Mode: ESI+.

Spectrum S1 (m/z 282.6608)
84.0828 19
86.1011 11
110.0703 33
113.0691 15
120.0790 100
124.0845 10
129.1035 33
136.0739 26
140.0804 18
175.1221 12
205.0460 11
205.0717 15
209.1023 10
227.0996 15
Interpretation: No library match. Formula: undetermined. tR 2.9 min.

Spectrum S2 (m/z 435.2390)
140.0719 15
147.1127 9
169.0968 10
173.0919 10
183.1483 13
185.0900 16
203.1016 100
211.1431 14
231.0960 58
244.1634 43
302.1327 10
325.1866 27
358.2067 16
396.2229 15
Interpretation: Probably not a sample metabolite as such: magnesium adduct ion, MgC15H38N3O8Na+. tR 2.9 min.

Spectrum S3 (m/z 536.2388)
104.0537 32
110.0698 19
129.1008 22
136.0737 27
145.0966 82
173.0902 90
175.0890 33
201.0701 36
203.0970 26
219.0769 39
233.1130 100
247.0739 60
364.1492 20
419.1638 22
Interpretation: Best ion formula, uncertain: C21H38N5O9S+. tR 2.9 min.
Peak assignments: m/z 419.1638 C15H25N5O9+• | m/z 364.1492 C9H26N5O8S+ | m/z 233.1130 C9H17N2O5+ | m/z 219.0769 C11H11N2O3+ | m/z 175.0890 C7H15N2OS+ | m/z 145.0966 C6H13N2O2+ | m/z 136.0737 C6H8N4+•

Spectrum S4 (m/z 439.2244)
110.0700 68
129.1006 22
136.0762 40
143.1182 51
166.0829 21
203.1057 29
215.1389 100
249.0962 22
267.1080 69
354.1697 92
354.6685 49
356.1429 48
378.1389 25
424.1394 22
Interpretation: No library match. Formula: undetermined. Fragments with one fitting formula: 143.1182 C7H15N2O+. tR 2.9 min.

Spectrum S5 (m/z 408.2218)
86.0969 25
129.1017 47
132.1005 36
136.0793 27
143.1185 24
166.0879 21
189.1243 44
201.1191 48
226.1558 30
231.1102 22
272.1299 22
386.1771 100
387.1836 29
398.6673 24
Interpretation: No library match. Formula: undetermined. Fragments with one fitting formula: 129.1017 C6H13N2O+. tR 2.9 min.

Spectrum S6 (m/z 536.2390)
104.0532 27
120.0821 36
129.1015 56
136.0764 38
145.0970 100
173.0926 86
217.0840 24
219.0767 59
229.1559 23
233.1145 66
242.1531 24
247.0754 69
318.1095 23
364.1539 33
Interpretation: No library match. Formula: undetermined. Fragments with one fitting formula: 145.0970 C6H13N2O2+. tR 2.9 min.

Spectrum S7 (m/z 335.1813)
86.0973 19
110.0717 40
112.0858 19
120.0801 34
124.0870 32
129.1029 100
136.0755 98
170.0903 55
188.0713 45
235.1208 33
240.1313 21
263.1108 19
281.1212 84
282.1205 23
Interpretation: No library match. Formula: undetermined. Fragments with one fitting formula: 124.0870 C6H10N3+, 120.0801 C8H10N+. tR 2.9 min.

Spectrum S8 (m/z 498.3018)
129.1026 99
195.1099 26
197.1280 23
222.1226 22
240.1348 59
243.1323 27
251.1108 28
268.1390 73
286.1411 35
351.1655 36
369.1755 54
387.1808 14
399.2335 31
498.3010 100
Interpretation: C22H40N7O6+; most likely C22H39N7O6 as [M+H]+. No structure assigned. This scan alone may not settle the call. tR 2.9 min.
Peak assignments: m/z 498.3010 precursor | m/z 399.2335 C17H31N6O5+ (C5H9NO lost) | m/z 369.1755 C16H25N4O6+ | m/z 351.1655 C16H23N4O5+ | m/z 286.1411 C14H22O6+• | m/z 268.1390 C11H18N5O3+ | m/z 243.1323 C9H17N5O3+• | m/z 240.1348 C13H20O4+• | m/z 222.1226 C11H16N3O2+ | m/z 197.1280 C10H17N2O2+ | m/z 129.1026 C6H13N2O+
Chance of each structure for C22H39N7O6 [M+H]+: CC(C)CC(NC(=O)C(CCCNC(=N)N)NC(=O)C1CCC(=O)N1)C(=O)NC(C(=O)O)C(C)C (in silico), p=0.10 | CCC(C)C(NC(=O)C(CCCNC(=N)N)NC(=O)C1CCC(=O)N1)C(=O)NC(C(=O)O)C(C)C (in silico), p=0.04 | other, p=0.86

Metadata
Source: Homo sapiens
Mass spectrometer: maXis
Preparation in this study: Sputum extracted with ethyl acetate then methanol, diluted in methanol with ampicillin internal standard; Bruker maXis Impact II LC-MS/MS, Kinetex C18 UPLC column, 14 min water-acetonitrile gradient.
Extract: ethyl acetate and methanol
Clinical group: cystic fibrosis
Material: sputum
Method: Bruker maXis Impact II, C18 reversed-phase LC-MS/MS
Data set: Longitudinal CF Sputum Samples
